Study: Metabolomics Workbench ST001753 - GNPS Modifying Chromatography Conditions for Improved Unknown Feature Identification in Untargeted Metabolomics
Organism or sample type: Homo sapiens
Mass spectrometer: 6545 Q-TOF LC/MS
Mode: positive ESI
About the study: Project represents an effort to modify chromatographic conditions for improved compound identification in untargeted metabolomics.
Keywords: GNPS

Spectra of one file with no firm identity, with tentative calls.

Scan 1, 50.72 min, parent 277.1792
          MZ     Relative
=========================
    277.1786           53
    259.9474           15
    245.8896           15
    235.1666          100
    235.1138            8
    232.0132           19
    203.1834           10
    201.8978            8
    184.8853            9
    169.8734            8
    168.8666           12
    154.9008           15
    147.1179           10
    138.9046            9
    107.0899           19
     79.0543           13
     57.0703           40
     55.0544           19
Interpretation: Ion formula probably C17H25O3+. Some main peaks are unassigned, so the spectrum may be mixed.

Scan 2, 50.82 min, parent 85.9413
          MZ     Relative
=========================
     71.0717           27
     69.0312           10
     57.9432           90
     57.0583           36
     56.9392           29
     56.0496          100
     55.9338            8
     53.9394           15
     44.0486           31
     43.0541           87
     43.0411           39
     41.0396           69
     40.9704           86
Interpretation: No confident formula. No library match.

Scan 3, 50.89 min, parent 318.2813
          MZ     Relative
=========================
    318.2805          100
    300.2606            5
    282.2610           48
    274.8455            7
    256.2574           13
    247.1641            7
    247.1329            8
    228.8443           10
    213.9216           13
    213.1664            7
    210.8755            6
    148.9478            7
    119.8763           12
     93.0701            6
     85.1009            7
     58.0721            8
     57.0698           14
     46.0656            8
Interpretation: Fragments with one fitting formula: 93.0701 C7H9+, 85.1009 C6H13+, 57.0698 C4H9+, 46.0656 C2H8N+. No confident formula. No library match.

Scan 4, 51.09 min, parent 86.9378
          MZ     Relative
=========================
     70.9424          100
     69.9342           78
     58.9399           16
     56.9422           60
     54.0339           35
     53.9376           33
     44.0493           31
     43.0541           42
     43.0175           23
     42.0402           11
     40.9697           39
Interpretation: No confident formula. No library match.

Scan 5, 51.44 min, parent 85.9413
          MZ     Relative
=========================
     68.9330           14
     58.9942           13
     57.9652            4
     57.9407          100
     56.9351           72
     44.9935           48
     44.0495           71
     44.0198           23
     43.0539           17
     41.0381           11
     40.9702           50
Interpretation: No confident formula. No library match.

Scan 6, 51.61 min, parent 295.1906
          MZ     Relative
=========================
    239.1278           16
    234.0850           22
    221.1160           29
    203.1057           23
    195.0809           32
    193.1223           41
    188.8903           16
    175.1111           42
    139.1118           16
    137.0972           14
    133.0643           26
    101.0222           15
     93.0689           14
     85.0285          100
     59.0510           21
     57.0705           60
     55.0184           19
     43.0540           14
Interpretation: Likely formula C17H26O4 ([M+H]+, ion C17H27O4+). Confidence 0.76.
Fragment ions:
- 239.1278 C13H19O4+ loss of C4H8
- 221.1160 C13H17O3+ loss of C4H10O
- 193.1223 C12H17O2+ loss of C5H10O2
- 175.1111 C12H15O+ loss of C5H12O3
- 139.1118 C9H15O+ loss of C8H12O3
- 133.0643 C9H9O+ loss of C8H18O3
- 101.0222 C4H5O3+ loss of C13H22O
- 93.0689 C7H9+
- 85.0285 C4H5O2+
- 57.0705 C4H9+
- 55.0184 C3H3O+
- 43.0540 C3H7+

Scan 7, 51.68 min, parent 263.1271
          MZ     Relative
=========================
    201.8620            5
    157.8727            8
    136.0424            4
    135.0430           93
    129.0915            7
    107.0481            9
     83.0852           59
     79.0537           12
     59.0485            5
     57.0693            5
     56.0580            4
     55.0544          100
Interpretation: Fragments with one fitting formula: 129.0915 C7H13O2+, 83.0852 C6H11+, 79.0537 C6H7+, 55.0544 C4H7+. No confident formula. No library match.

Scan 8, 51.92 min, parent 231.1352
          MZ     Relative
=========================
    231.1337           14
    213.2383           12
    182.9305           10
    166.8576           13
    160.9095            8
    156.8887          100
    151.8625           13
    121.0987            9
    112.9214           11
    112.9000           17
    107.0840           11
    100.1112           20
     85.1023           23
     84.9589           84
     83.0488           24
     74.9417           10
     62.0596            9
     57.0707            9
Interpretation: Fragments with one fitting formula: 100.1112 C6H14N+, 62.0596 C2H8NO+. No confident formula. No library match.

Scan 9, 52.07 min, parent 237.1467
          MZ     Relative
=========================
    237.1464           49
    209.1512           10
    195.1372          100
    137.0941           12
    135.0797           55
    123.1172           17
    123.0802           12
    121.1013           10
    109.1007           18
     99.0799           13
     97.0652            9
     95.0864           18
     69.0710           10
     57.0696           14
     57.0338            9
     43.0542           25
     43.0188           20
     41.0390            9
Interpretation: Losses from the precursor: CO to 209.1512. Fragments with one fitting formula: 123.1172 C9H15+, 123.0802 C8H11O+, 121.1013 C9H13+, 109.1007 C8H13+, 97.0652 C6H9O+, 57.0696 C4H9+, 57.0338 C3H5O+, 43.0542 C3H7+, 41.0390 C3H5+. No confident formula. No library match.

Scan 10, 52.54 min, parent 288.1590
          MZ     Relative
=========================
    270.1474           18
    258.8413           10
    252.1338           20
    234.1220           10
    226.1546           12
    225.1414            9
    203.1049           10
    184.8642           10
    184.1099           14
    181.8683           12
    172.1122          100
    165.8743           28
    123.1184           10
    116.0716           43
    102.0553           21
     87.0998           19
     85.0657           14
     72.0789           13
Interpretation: Tentatively Etodolac, CCc1cccc2c3c([nH]c12)C(CC)(CC(=O)O)OCC3 (C17H21NO3, [M+H]+).

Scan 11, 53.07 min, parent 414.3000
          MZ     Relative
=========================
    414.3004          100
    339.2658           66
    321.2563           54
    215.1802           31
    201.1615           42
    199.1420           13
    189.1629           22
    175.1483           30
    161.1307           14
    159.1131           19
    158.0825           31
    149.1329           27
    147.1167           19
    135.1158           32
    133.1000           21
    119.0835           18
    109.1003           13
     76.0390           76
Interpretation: Tentatively Glycoursodeoxycholic acid, CC(CCC(=O)NCC(=O)O)C1CCC2C3C(O)CC4CC(O)CCC4(C)C3CCC12C (C26H43NO5, [M+H-2H2O]+). A better scan would help confirm this. Confidence 0.51.
Fragment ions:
- 414.3004 precursor
- 321.2563 C24H33+ loss of C2H7NO3
- 189.1629 C14H21+
- 175.1483 C13H19+
- 149.1329 C11H17+
- 147.1167 C11H15+
- 135.1158 C10H15+
- 133.1000 C10H13+
- 109.1003 C8H13+
- 76.0390 C2H6NO2+
Possible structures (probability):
- Glycoursodeoxycholic acid, CC(CCC(=O)NCC(=O)O)C1CCC2C3C(O)CC4CC(O)CCC4(C)C3CCC12C as [M+H-2H2O]+ 51%
- Glycohyodeoxycholic acid, CC(CCC(=O)NCC(=O)O)C1CCC2C3CC(O)C4CC(O)CCC4(C)C3CCC12C as [M+H-2H2O]+ 6%
- CC(CCC(=O)NCC(=O)O)C1CCC2C3CC=C4CC(O)CCC4(C)C3CCC12C as [M+H-H2O]+ 4%
- glycodeoxycholic acid, CC(CCC(=O)NCC(=O)O)C1CCC2C3CCC4CC(O)CCC4(C)C3CC(O)C12C as [M+H-2H2O]+ 3%
- something else 36%

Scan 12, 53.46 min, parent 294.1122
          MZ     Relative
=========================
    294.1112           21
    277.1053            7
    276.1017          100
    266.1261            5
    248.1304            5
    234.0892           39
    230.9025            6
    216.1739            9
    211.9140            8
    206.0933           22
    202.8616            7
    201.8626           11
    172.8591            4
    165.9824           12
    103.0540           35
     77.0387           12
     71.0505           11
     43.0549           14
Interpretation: Ion formula probably C18H16NO3+. This spectrum alone may not be enough to confirm it. Confidence 0.59.
Fragment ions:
- 294.1112 precursor
- 276.1017 C18H14NO2+ loss of H2O
- 103.0540 C8H7+ loss of C10H9NO3
- 77.0387 C6H5+
- 43.0549 C3H7+
Possible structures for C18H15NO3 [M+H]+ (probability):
- oxaprozin, O=C(O)CCc1nc(-c2ccccc2)c(-c2ccccc2)o1 50%
- something else 50%

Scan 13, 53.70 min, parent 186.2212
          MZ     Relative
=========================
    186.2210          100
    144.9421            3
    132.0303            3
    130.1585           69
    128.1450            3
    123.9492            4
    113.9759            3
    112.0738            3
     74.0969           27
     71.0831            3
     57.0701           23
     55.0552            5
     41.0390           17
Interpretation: Ion formula probably C12H28N+. This spectrum alone may not be enough to confirm it. Confidence 0.84.
Fragment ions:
- 186.2210 precursor
- 130.1585 C8H20N+ loss of C4H8
- 74.0969 C4H12N+ loss of C8H16
- 57.0701 C4H9+ loss of C8H19N
- 41.0390 C3H5+ loss of C9H23N

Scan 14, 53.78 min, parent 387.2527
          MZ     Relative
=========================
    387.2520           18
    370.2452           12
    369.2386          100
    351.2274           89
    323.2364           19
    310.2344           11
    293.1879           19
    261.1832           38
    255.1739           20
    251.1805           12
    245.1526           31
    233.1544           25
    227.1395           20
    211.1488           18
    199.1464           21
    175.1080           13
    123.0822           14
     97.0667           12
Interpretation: The ion is C24H35O4+. A better scan would help confirm this.

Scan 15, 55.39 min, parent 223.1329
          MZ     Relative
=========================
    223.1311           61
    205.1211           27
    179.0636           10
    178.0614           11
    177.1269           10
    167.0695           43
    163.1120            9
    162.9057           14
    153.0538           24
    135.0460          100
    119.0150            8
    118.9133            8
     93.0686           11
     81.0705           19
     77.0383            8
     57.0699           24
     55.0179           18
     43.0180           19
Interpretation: The ion is C13H19O3+. Confidence 0.99.
Fragment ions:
- 223.1311 precursor
- 205.1211 C13H17O2+ loss of H2O
- 177.1269 C12H17O+ loss of CH2O2
- 167.0695 C9H11O3+ loss of C4H8
- 163.1120 C11H15O+ loss of C2H4O2
- 153.0538 C8H9O3+ loss of C5H10
- 81.0705 C6H9+ loss of C7H10O3
- 77.0383 C6H5+ loss of C7H14O3
- 57.0699 C4H9+ loss of C9H10O3
- 55.0179 C3H3O+ loss of C10H16O2
- 43.0180 C2H3O+ loss of C11H16O2

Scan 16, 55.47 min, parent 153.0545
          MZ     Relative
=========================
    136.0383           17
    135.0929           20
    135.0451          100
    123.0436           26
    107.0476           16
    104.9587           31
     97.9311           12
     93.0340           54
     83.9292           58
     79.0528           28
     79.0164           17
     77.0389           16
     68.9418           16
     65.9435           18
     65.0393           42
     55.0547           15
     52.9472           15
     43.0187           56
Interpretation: Ion formula probably C8H9O3+. May be an in-source fragment.

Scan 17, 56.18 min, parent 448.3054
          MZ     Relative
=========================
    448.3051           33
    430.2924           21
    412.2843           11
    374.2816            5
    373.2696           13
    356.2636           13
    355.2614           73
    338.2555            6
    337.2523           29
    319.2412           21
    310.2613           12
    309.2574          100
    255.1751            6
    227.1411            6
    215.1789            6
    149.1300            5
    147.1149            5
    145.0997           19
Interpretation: Likely formula C26H41NO5 ([M+H]+, ion C26H42NO5+). Likely class: Steroids and steroid derivatives. Confidence 0.89.
Fragment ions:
- 448.3051 precursor
- 430.2924 C26H40NO4+ loss of H2O
- 412.2843 C26H38NO3+ loss of 2 H2O
- 355.2614 C24H35O2+ loss of C2H7NO3
- 337.2523 C24H33O+ loss of C2H9NO4
- 319.2412 C24H31+ loss of C2H11NO5
- 309.2574 C23H33+ loss of C3H9NO5
- 255.1751 C18H23O+ loss of C8H19NO4
- 215.1789 C16H23+
Possible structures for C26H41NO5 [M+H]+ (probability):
- CC(CCC(=O)NCC(=O)O)C1CCC2C3CCC4CC(O)CCC4(C)C3CC(=O)C12C (in silico) 16%
- something else 84%

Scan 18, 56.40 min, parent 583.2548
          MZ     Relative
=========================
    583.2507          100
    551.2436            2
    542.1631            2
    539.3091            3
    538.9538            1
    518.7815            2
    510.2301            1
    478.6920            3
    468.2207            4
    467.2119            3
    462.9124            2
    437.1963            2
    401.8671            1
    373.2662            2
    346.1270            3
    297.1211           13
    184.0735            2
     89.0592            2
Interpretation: Ion formula probably C33H35N4O6+.

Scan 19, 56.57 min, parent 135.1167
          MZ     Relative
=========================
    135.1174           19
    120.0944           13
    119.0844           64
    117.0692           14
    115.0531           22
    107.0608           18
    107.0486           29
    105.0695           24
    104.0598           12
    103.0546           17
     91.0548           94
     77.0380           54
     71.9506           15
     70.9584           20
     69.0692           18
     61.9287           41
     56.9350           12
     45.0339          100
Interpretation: The ion is C10H15+.

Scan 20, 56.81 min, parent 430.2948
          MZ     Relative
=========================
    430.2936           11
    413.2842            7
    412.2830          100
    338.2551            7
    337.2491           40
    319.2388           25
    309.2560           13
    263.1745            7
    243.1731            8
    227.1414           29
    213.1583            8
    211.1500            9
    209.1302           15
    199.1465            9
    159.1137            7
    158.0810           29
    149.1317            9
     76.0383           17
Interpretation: Ion formula probably C26H40NO4+. Another ion of the same compound would help confirm this. Confidence 0.87.
Fragment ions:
- 430.2936 precursor
- 412.2830 C26H38NO3+ loss of H2O
- 309.2560 C23H33+ loss of C3H7NO4
- 243.1731 C17H23O+ loss of C9H17NO3
- 158.0810 C7H12NO3+
- 149.1317 C11H17+
- 76.0383 C2H6NO2+

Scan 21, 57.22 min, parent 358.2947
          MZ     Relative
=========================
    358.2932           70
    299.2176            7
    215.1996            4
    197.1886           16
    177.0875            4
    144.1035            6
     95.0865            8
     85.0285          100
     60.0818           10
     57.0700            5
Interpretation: Fragments with one fitting formula: 85.0285 C4H5O2+, 57.0700 C4H9+. Possible markers: 85.0285 (the acylcarnitine marker). Formula candidates: C20H40NO4+, score 0.48. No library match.

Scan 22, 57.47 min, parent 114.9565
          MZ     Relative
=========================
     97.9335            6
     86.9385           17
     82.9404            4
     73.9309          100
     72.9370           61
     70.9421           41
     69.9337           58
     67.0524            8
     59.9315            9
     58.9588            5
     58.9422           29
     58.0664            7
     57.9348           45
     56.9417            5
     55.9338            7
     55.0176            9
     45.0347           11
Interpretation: Likely inorganic or metal-containing ion. Confidence 0.80.

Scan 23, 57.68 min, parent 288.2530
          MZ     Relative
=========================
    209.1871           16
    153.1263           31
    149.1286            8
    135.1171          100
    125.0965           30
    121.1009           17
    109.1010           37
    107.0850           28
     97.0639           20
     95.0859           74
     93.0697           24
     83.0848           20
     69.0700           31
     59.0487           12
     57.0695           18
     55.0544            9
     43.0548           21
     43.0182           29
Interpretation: Likely formula C16H30O3 ([M+NH4]+, ion C16H34NO3+). Confidence 0.88.
Fragment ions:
- 153.1263 C10H17O+ loss of C6H17NO2
- 135.1171 C10H15+ loss of C6H19NO3
- 125.0965 C8H13O+ loss of C8H21NO2
- 121.1009 C9H13+ loss of C7H21NO3
- 109.1010 C8H13+ loss of C8H21NO3
- 107.0850 C8H11+ loss of C8H23NO3
- 97.0639 C6H9O+ loss of C10H25NO2
- 95.0859 C7H11+ loss of C9H23NO3
- 93.0697 C7H9+ loss of C9H25NO3
- 83.0848 C6H11+
- 69.0700 C5H9+
- 59.0487 C3H7O+
- 57.0695 C4H9+
- 55.0544 C4H7+
- 43.0548 C3H7+
- 43.0182 C2H3O+
Possible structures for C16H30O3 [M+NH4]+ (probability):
- 7-(2-hydroxyethoxy)-2,4,7,9-tetramethyldec-5-yn-4-ol, CC(C)CC(C)(O)C#CC(C)(CC(C)C)OCCO 18%
- something else 82%

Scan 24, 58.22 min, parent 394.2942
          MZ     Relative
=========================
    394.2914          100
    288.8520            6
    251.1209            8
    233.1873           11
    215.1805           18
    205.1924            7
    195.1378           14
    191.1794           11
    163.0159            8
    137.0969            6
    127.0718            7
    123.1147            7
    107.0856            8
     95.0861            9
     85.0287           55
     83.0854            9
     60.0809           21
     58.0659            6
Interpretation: Fragments with one fitting formula: 107.0856 C8H11+, 95.0861 C7H11+, 85.0287 C4H5O2+, 83.0854 C6H11+, 60.0809 C3H10N+. Possible markers: 85.0287 (the acylcarnitine marker). No confident formula. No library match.

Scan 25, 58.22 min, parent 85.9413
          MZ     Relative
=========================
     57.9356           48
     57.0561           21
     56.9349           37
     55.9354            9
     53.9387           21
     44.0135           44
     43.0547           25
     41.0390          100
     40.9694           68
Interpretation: Likely inorganic or metal-containing ion. Confidence 0.80.
